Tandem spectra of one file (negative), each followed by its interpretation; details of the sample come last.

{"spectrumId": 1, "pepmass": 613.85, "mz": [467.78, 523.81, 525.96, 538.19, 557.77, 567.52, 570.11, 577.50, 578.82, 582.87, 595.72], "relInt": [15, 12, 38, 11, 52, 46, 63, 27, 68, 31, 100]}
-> Likely inorganic or metal-containing ion. Confidence 0.65. The spectrum may be mixed. Elutes at 518 s. CE 35.

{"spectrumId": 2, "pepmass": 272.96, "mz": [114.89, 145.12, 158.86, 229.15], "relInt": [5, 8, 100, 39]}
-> Likely inorganic or metal-containing ion. This scan alone may not settle the call. Confidence 0.78. Elutes at 547 s. CE 35.

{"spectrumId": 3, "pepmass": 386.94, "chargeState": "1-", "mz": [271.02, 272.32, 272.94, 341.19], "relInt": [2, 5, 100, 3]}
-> Likely inorganic or metal-containing ion. Confidence 0.65. Elutes at 550 s. CE 35.

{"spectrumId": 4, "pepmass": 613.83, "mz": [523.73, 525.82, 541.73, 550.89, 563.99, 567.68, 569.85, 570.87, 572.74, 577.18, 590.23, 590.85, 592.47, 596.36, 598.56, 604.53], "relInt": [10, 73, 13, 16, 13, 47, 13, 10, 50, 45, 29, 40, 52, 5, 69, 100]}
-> Likely inorganic or metal-containing ion. Confidence 0.65. The spectrum may be mixed. Elutes at 487 s. CE 35.

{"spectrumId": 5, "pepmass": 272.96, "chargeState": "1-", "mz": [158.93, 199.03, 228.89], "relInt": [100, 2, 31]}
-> Likely inorganic or metal-containing ion. Confidence 0.80. Elutes at 550 s. CE 35.

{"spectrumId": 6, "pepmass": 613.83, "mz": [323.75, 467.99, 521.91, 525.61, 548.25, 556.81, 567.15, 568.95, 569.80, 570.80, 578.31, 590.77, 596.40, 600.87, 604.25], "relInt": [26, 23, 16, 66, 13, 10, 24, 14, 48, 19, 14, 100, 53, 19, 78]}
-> Likely inorganic or metal-containing ion. Confidence 0.65. The spectrum may be mixed. Elutes at 539 s. CE 35.

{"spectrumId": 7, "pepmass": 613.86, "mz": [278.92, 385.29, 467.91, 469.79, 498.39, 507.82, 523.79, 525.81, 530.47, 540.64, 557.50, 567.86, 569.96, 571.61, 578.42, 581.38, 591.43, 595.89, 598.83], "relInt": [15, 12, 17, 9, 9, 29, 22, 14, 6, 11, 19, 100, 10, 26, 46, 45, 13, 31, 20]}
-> Likely inorganic or metal-containing ion. Confidence 0.65. The spectrum may be mixed. Elutes at 513 s. CE 35.

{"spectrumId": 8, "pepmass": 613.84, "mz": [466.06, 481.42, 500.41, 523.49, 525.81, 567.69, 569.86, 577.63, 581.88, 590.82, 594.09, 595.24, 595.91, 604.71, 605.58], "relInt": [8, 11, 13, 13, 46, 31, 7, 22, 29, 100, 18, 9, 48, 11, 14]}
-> Likely inorganic or metal-containing ion. Confidence 0.65. Elutes at 479 s. CE 35.

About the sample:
Listed for the study as a whole: food metagenome, blank sample
Mass spectrometer: LTQ-FT (Thermo Fisher Scientific)
Sample metadata: organism: food metagenome; food: Tofu
Study: Untargeted metabolome analysis of foods using LC-MS (1)
